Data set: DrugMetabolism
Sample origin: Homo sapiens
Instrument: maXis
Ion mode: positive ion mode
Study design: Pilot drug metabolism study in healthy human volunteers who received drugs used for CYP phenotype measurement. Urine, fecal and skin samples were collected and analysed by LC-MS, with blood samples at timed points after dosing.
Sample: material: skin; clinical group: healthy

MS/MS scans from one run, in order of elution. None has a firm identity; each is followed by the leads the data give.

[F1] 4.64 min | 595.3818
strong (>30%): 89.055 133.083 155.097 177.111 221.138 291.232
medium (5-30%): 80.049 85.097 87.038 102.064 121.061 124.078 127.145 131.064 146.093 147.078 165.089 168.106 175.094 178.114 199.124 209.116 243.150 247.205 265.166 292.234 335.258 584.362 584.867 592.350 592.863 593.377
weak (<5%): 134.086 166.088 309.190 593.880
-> C31H56NaO9+; most likely C31H56O9 as [M+Na]+. No structure assigned.

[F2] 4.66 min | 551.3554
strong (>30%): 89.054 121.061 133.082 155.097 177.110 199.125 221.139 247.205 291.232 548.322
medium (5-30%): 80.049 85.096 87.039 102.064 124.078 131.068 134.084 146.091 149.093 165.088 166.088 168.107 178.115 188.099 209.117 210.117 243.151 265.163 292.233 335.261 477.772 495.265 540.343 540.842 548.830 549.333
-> Ion formula probably C29H52NaO8+. Another ion of the same compound would help confirm this.

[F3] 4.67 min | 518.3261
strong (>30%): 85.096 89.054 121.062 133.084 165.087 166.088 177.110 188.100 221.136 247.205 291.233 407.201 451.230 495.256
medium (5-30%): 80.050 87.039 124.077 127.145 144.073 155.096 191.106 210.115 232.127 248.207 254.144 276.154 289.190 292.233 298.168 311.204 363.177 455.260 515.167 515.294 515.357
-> By mass alone: 124.077 C7H10NO+, 80.050 C5H6N+.

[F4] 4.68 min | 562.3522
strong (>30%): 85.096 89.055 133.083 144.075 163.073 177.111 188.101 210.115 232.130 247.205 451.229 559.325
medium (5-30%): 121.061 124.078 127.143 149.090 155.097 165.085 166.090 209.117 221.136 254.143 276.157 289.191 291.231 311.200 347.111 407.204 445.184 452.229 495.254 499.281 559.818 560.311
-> By mass alone: 149.090 C5H13N2O3+, 144.075 C5H10N3O2+.

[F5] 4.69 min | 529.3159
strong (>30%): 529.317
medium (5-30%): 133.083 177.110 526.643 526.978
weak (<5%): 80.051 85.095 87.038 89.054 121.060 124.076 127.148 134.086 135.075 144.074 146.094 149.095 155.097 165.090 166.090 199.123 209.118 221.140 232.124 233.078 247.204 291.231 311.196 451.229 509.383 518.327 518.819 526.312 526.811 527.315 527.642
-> By mass alone: 127.148 C9H19+, 80.051 C5H6N+.

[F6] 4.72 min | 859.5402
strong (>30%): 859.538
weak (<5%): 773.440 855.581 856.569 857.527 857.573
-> Ion formula probably C43H80NaO15+. A better scan would help confirm this.

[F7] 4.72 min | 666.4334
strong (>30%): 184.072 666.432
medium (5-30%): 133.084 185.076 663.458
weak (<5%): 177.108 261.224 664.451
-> Probably PC 25:1;O2, C33H64NO10P, as [M+H]+. Estimated probability 0.79.
Assigned peaks: 666.432: precursor; 184.072: C5H15NO4P+; 133.084: C6H13O3+

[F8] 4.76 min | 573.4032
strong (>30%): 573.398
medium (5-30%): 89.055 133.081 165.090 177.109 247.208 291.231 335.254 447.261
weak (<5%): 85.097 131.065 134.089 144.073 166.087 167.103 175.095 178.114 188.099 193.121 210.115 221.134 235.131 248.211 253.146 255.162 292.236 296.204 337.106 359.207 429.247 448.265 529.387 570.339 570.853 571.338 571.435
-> C31H57O9+; most likely C31H56O9 as [M+H]+. No structure assigned.

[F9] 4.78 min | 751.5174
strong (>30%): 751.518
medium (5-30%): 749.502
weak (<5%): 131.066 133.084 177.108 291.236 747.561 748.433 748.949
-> Ion formula C37H76NaO13+; adduct and structure open. Another ion of the same compound would help confirm this.

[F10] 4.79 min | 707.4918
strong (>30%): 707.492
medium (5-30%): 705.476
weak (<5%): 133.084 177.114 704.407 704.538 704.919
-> Ion formula C35H72NaO12+; adduct and structure open. Another ion of the same compound would help confirm this.

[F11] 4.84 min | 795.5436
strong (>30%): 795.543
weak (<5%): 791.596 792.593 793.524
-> Ion formula probably C39H80NaO14+. Another ion of the same compound would help confirm this.

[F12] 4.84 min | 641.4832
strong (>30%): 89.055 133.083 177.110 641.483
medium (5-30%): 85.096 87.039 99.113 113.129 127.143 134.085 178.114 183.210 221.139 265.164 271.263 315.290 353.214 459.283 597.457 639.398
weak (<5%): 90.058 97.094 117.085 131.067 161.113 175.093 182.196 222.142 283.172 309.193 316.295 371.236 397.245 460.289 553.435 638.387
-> Ion formula probably C33H69O11+. A better scan would help confirm this.

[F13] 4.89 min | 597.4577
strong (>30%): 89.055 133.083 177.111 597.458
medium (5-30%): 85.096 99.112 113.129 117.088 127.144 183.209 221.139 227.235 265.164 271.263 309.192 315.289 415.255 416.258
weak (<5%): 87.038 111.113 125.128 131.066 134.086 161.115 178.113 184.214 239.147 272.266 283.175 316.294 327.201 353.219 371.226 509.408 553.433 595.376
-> C31H65O10+; most likely C31H64O10 as [M+H]+. No structure assigned. Estimated probability 0.85.
Structure candidates for C31H64O10 [M+H]+, most likely first: 35% CCCCCCCCCCCCCOCCOCCOCCOCCOCCOCCOCCOCCOCCO; 4% CCCCCCCCCCC(C)COCCOCCOCCOCCOCCOCCOCCOCCOCCO; 4% CC(C)CCCCCCCCCCOCCOCCOCCOCCOCCOCCOCCOCCOCCO; 3% CCCCCCCC(CCCCC)OCCOCCOCCOCCOCCOCCOCCOCCOCCO; 54% none of these
Assigned peaks: 597.458: precursor; 553.433: C29H61O9+ (loss of C2H4O); 509.408: C27H57O8+ (loss of C4H8O2); 415.255: C18H39O10+; 371.226: C16H35O9+; 353.219: C16H33O8+; 327.201: C14H31O8+; 315.289: C19H39O3+; 309.192: C14H29O7+; 283.175: C12H27O7+; 271.263: C17H35O2+; 265.164: C12H25O6+; 227.235: C15H31O+; 221.139: C10H21O5+; 183.209: C13H27+; 177.111: C8H17O4+

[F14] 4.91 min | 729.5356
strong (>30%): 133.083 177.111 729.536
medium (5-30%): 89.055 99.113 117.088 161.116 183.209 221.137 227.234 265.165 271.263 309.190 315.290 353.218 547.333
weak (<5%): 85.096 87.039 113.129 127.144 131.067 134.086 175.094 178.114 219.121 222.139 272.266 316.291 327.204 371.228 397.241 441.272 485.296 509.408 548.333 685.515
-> Ion formula C37H77O13+; adduct and structure open. Likely class: Organooxygen compounds. Estimated probability 0.96.
Assigned peaks: 729.536: precursor; 547.333: C24H51O13+; 509.408: C27H57O8+; 485.296: C22H45O11+; 441.272: C20H41O10+; 397.241: C18H37O9+; 371.228: C16H35O9+; 353.218: C16H33O8+; 315.290: C19H39O3+; 309.190: C14H29O7+; 271.263: C17H35O2+; 265.165: C12H25O6+; 227.234: C15H31O+; 221.137: C10H21O5+; 219.121: C10H19O5+; 183.209: C13H27+; 177.111: C8H17O4+; 175.094: C8H15O4+; 161.116: C8H17O3+

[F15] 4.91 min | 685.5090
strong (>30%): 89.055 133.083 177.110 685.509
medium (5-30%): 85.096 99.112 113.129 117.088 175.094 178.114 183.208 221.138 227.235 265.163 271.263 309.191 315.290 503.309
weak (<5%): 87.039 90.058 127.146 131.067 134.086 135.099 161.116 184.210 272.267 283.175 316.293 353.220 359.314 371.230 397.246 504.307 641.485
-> Ion formula C35H73O12+; adduct and structure open. Likely class: Organooxygen compounds. Estimated probability 0.98.
Assigned peaks: 685.509: precursor; 641.485: C33H69O11+ (loss of C2H4O); 503.309: C22H47O12+; 371.230: C16H35O9+; 315.290: C19H39O3+; 309.191: C14H29O7+; 283.175: C12H27O7+; 271.263: C17H35O2+; 265.163: C12H25O6+; 227.235: C15H31O+; 221.138: C10H21O5+; 183.208: C13H27+; 177.110: C8H17O4+; 175.094: C8H15O4+; 161.116: C8H17O3+
